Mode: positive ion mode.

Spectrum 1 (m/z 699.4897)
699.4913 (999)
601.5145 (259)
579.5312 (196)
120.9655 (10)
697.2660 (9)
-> Tentative composition C37H73NaO8P+. This scan alone may not settle the call. It comes off at 11.4 min.

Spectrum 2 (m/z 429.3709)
429.3714 (999) <precursor>
165.0907 (225) <C10H13O2+>
371.0531 (108)
235.0667 (80)
195.0363 (72)
163.1117 (40) <C11H15O+>
193.0201 (34)
205.1223 (30) <C13H17O2+>
237.0829 (29)
191.1074 (27) <C12H15O2+>
116.9688 (25)
177.0909 (24) <C11H13O2+>
149.0964 (23) <C10H13O+>
219.1368 (19)
329.0081 (18)
156.9981 (17)
401.3433 (14) <C27H45O2+ (C2H4 lost)>
341.0222 (13)
217.0162 (13)
187.1120 (13) <C13H15O+>
159.1173 (11) <C12H15+>
175.1130 (11) <C12H15O+>
289.2181 (11) <C19H29O2+>
235.0934 (11)
411.3607 (10)
275.1971 (10)
137.0961 (9)
193.0568 (8)
233.1550 (8)
303.2289 (8)
235.1288 (8)
373.3082 (7)
247.1703 (7)
359.2921 (7)
201.1270 (7)
215.1405 (6)
-> Likely formula C29H48O2 ([M+H]+, ion C29H49O2+). Confidence 0.82. It comes off at 12.0 min.
Possible structures for C29H48O2 [M+H]+ (probability): 25% Cc1c(C)c2c(c(C)c1O)CCC(C)(C=CCC(C)CCCC(C)CCCC(C)C)O2; 3% C=C(C)C(CCC(C)CCCC(C)C)CCC1(C)CCc2c(C)c(O)c(C)c(C)c2O1; 72% not listed

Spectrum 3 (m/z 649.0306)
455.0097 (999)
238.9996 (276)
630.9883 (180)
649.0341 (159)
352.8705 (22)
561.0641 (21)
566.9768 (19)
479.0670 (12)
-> Candidate ion formulas, none certain: C21H24NaO18P2+ (83% of fragment height). It comes off at 12.8 min.

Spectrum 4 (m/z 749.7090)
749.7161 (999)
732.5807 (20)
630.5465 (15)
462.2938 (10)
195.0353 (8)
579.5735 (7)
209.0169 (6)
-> Tentative composition C50H94NaO2+. Another ion of the same compound would help confirm this. It comes off at 11.4 min.

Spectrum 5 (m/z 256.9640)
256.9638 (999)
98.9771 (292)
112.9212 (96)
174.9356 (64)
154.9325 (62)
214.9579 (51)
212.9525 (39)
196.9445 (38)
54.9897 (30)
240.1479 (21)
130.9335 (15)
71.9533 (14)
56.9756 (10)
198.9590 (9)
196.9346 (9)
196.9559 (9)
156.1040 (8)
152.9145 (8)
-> Likely inorganic or metal-containing ion. Confidence 0.80. It comes off at 13.9 min.

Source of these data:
Study organism: Homo sapiens/Rattus norvegicus
Method: QTOF positive mode
Project: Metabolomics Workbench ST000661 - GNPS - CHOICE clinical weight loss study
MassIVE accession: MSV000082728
